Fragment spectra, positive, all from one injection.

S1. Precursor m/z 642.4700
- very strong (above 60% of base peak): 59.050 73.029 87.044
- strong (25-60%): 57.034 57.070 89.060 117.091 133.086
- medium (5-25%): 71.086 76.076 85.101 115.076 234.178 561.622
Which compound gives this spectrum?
By mass alone: 133.086 C6H13O3+, 89.060 C4H9O2+, 87.044 C4H7O2+, 85.101 C6H13+, 76.076 C3H10NO+, 73.029 C3H5O2+, 71.086 C5H11+, 59.050 C3H7O+, 57.070 C4H9+, 57.034 C3H5O+. Commonly read as 133.086 (polyethylene glycol unit), 89.060 (polyethylene glycol unit), though other structures fit. No formula scored well. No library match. Observed at 439 s.

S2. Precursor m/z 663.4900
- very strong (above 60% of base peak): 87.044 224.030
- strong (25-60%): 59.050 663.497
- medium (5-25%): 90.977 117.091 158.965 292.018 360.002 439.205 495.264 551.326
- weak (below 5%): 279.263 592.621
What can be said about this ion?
By mass alone: 87.044 C4H7O2+, 59.050 C3H7O+. No formula scored well. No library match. Observed at 447 s.

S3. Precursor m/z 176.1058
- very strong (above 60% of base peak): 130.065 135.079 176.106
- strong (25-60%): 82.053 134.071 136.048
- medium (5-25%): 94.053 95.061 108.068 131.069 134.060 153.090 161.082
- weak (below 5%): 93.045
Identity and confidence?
By mass alone: 134.071 C7H8N3+, 130.065 C9H8N+. Commonly read as 130.065 (indole methylene), though other structures fit. No formula scored well. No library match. Observed at 449 s.

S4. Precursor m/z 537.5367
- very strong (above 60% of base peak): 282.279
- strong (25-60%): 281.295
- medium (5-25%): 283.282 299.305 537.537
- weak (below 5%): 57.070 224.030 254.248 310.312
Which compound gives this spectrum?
[M+H]+ of C34H68N2O2; a weak lead is N-[2-(hexadecanoylamino)ethyl]hexadecanamide, CCCCCCCCCCCCCCCC(=O)NCCNC(=O)CCCCCCCCCCCCCCC or something close to it. Likely class: Fatty Acyls. Observed at 449 s.
Candidates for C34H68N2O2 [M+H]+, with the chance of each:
N-[2-(hexadecanoylamino)ethyl]hexadecanamide, CCCCCCCCCCCCCCCC(=O)NCCNC(=O)CCCCCCCCCCCCCCC, p=68%
not listed, p=32%
Peak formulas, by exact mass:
281.295 C18H37N2+
282.279 C18H36NO+
299.305 C18H39N2O+
537.537 C34H69N2O2+ (precursor)

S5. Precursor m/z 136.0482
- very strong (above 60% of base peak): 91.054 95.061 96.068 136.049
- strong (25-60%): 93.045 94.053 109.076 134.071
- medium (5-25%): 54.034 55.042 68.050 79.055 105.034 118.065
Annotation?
Composition C4H7N3NaO+; not identified further. Another ion of the same compound would help confirm this. Observed at 450 s.

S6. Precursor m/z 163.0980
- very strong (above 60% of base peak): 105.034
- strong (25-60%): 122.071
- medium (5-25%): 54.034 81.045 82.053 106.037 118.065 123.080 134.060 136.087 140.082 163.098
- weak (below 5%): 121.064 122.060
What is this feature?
Composition C8H11N4+; not identified further. Observed at 450 s.

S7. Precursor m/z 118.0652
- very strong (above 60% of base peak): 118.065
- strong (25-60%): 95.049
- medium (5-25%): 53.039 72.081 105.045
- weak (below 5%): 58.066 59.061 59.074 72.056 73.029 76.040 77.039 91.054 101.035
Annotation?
Composition C8H8N+; not identified further. Observed at 450 s.

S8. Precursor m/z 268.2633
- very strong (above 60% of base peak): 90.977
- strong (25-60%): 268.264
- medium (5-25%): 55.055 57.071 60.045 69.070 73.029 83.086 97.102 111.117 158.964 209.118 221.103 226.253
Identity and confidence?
Best ion formula, uncertain: C17H34NO+. Observed at 451 s.

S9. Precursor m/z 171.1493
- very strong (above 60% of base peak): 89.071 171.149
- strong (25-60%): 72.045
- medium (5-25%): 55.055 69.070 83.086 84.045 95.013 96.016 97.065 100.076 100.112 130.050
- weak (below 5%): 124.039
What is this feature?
[M+H]+ of C9H18N2O; a weak lead is 3-Cyclohexyl-1,1-dimethylurea, CN(C)C(=O)NC1CCCCC1 or something close to it. Observed at 452 s.
Candidates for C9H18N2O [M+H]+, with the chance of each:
3-Cyclohexyl-1,1-dimethylurea, CN(C)C(=O)NC1CCCCC1, p=45%
not listed, p=55%
Peak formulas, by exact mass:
55.055 C4H7+ loss of C5H12N2O
69.070 C5H9+ loss of C4H10N2O
72.045 C3H6NO+ loss of C6H13N
83.086 C6H11+ loss of C3H8N2O
84.045 C4H6NO+ loss of C5H13N
89.071 C3H9N2O+ loss of C6H10
97.065 C6H9O+ loss of C3H10N2
100.076 C5H10NO+ loss of C4H9N
100.112 C6H14N+ loss of C3H5NO
171.149 C9H19N2O+ (precursor)

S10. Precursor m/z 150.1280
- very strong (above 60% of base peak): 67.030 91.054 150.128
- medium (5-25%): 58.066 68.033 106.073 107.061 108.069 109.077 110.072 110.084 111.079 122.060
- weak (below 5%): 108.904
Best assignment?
Composition C10H16N+; not identified further. Observed at 453 s.

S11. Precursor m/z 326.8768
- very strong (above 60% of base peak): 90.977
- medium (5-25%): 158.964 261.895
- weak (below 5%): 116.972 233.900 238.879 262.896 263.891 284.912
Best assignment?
Likely inorganic or metal-containing ion. Observed at 453 s.

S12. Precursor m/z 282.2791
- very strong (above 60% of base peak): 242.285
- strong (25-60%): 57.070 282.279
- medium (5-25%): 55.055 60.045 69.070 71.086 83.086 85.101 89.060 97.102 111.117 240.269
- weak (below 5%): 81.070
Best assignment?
Best ion formula, uncertain: C18H36NO+. May be an in-source fragment. Observed at 454 s.
Peak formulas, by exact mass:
55.055 C4H7+
57.070 C4H9+
60.045 C2H6NO+
69.070 C5H9+
71.086 C5H11+
83.086 C6H11+ loss of C12H25NO
85.101 C6H13+ loss of C12H23NO
97.102 C7H13+ loss of C11H23NO
111.117 C8H15+ loss of C10H21NO
240.269 C16H34N+ loss of C2H2O
282.279 C18H36NO+ (precursor)

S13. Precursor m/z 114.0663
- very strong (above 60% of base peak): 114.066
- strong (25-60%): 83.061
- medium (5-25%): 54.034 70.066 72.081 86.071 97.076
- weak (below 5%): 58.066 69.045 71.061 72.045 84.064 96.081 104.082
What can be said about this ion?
Ion C4H8N3O+, likely [M+H]+ of C4H7N3O; structure open. Observed at 455 s.

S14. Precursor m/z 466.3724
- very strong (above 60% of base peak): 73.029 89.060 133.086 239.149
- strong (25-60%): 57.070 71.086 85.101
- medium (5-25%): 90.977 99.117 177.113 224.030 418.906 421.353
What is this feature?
Ion C24H52NO7+, likely [M+NH4]+ of C24H48O7; structure open. Likely class: Carboxylic acids and derivatives. A better scan would help confirm this. Observed at 456 s.
Candidates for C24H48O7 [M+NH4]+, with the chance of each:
CCCCCCCCCCCCCC(=O)OCCOCCOCCOCCOCCO, p=5%
CCCCCCCCCCCCCOCCOCCOCCOCCOCCOC=O (in silico), p=5%
CCCCCCCCCCCCOCCOCCOCCOCCOCCOC(C)=O, p=3%
not listed, p=87%
Peak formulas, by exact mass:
57.070 C4H9+
71.086 C5H11+
73.029 C3H5O2+
85.101 C6H13+
99.117 C7H15+
239.149 C10H23O6+
421.353 C23H49O6+ loss of CH3NO

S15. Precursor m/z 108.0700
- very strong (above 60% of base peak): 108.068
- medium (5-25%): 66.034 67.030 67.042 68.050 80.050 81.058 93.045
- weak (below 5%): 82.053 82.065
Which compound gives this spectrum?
By mass alone: 93.045 C5H5N2+, 80.050 C5H6N+, 68.050 C4H6N+, 67.030 C3H3N2+, 66.034 C4H4N+. No formula scored well. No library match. Observed at 457 s.

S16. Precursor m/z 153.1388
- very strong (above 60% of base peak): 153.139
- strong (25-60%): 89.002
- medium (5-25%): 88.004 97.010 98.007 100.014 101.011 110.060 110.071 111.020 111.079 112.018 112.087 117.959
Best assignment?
Composition C9H17N2+; not identified further. A better scan would help confirm this. Much of the strong signal is not assigned to this ion. Observed at 458 s.

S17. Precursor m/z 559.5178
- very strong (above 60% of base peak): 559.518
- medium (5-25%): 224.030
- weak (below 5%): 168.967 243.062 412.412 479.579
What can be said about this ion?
Composition C34H68N2NaO2+; not identified further. Another ion of the same compound would help confirm this. Observed at 459 s.

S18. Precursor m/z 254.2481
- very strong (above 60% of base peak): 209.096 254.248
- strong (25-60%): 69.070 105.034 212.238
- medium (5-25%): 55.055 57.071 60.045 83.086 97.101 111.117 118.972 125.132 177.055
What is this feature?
Ion C16H32NO+, likely [M+H]+ of C16H31NO; structure open. A better scan would help confirm this. Observed at 459 s.
Peak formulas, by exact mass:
55.055 C4H7+ loss of C12H25NO
57.071 C4H9+ loss of C12H23NO
60.045 C2H6NO+ loss of C14H26
69.070 C5H9+ loss of C11H23NO
83.086 C6H11+ loss of C10H21NO
97.101 C7H13+ loss of C9H19NO
111.117 C8H15+ loss of C8H17NO
125.132 C9H17+ loss of C7H15NO
212.238 C14H30N+ loss of C2H2O
254.248 C16H32NO+ (precursor)

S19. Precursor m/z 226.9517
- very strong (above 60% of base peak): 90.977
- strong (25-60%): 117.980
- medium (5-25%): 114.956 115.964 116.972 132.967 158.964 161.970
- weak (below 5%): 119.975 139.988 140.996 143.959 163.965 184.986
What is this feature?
Likely inorganic or metal-containing ion. Observed at 460 s.

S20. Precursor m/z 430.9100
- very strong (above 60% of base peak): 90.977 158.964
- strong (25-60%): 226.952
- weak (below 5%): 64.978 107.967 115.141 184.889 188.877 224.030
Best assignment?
Likely inorganic or metal-containing ion. Observed at 460 s.

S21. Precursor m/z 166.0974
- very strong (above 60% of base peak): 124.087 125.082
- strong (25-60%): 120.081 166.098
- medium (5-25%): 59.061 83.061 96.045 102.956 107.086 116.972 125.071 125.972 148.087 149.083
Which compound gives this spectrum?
Ion C8H12N3O+, likely [M+H]+ of C8H11N3O; structure open. Observed at 461 s.
Candidates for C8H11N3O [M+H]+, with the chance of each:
N-(2,5-dimethylpyrimidin-4-yl)acetamide, CC(=O)Nc1nc(C)ncc1C (in silico), p=9%
CC(=O)Nc1cnc(C)nc1C (in silico), p=4%
CC(=O)Nc1nc(C)cnc1C (in silico), p=4%
not listed, p=83%
Peak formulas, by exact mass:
59.061 C2H7N2+ loss of C6H5NO
83.061 C4H7N2+ loss of C4H5NO
96.045 C5H6NO+ loss of C3H6N2
124.087 C6H10N3+ loss of C2H2O
125.071 C6H9N2O+ loss of C2H3N
148.087 C8H10N3+ loss of H2O
166.098 C8H12N3O+ (precursor)

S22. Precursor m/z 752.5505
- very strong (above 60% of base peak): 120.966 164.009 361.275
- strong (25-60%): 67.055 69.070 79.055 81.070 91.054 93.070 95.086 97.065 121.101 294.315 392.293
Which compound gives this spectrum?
By mass alone: 121.101 C9H13+, 95.086 C7H11+, 93.070 C7H9+, 91.054 C7H7+, 81.070 C6H9+, 79.055 C6H7+, 69.070 C5H9+, 67.055 C5H7+. Commonly read as 91.054 (benzyl or tropylium), though other structures fit. No formula scored well. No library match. Observed at 461 s.

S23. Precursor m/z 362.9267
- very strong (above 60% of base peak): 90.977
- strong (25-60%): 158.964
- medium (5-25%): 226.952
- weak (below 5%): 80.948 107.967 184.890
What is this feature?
Likely salt cluster ion: C5H5O10Na6+. Observed at 462 s.

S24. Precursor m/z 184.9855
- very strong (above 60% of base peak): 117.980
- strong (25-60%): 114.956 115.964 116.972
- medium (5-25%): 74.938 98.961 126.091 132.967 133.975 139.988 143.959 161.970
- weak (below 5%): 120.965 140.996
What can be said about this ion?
Likely inorganic or metal-containing ion. Observed at 463 s.

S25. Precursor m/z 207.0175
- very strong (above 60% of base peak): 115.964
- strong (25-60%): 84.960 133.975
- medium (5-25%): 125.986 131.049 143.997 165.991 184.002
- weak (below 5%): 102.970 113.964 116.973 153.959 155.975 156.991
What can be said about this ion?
Likely inorganic or metal-containing ion. Observed at 463 s.

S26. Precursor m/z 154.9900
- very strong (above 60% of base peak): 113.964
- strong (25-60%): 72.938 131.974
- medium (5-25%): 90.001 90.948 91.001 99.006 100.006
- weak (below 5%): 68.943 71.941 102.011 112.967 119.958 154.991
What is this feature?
Likely iron adduct ion: FeC4H7N2O+. Observed at 463 s.

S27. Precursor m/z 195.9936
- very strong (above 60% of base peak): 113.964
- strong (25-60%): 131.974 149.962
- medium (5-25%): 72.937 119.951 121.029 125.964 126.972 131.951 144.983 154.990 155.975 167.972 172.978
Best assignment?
Likely inorganic or metal-containing ion. Observed at 464 s.

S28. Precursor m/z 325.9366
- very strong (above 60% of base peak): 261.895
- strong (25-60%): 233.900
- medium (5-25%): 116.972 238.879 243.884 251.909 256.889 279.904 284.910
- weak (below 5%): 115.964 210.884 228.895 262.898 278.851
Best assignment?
Likely inorganic or metal-containing ion. Observed at 464 s.

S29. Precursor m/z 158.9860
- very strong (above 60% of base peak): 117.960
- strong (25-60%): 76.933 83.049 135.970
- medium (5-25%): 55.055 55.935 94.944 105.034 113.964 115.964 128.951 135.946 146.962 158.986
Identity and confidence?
Likely inorganic or metal-containing ion. Observed at 464 s.

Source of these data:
Source: Homo sapiens
Mass spectrometer: Q Exactive
Preparation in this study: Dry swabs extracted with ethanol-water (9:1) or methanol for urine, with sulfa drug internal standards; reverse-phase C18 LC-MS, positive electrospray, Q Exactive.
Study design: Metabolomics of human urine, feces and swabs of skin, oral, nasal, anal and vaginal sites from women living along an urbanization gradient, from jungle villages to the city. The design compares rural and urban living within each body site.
Run details: extract: methanol; method: C18 positive ESI, Q Exactive; clinical group: healthy; material: urine
Title: Amerindians UrbanizationGradient
